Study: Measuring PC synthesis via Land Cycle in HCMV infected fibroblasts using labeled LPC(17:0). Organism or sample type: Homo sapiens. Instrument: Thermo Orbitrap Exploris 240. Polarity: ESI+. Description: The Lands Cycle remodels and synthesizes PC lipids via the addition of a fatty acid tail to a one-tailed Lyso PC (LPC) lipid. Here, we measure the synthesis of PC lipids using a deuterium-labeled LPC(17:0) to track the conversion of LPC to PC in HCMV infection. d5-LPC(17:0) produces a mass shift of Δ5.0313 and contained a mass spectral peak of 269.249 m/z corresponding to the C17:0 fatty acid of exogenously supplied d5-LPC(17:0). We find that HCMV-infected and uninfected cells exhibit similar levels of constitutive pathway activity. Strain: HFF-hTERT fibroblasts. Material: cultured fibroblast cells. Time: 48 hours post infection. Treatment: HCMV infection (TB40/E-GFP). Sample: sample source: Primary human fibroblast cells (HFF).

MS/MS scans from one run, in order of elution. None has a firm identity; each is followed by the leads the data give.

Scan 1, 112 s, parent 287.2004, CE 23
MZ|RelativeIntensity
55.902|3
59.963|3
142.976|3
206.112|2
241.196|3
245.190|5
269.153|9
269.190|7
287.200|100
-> Best ion formula, uncertain: C19H27O2+. The spectrum may be mixed.

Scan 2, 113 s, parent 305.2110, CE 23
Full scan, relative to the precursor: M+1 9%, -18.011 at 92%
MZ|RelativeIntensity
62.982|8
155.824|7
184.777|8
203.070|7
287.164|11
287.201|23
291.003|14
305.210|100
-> C19H29O3+; most likely C19H28O3 as [M+H]+. No structure assigned.

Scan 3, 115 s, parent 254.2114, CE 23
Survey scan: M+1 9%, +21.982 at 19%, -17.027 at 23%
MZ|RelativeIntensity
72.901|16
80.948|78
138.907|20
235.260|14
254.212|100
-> Best ion formula, uncertain: C15H28NO2+.
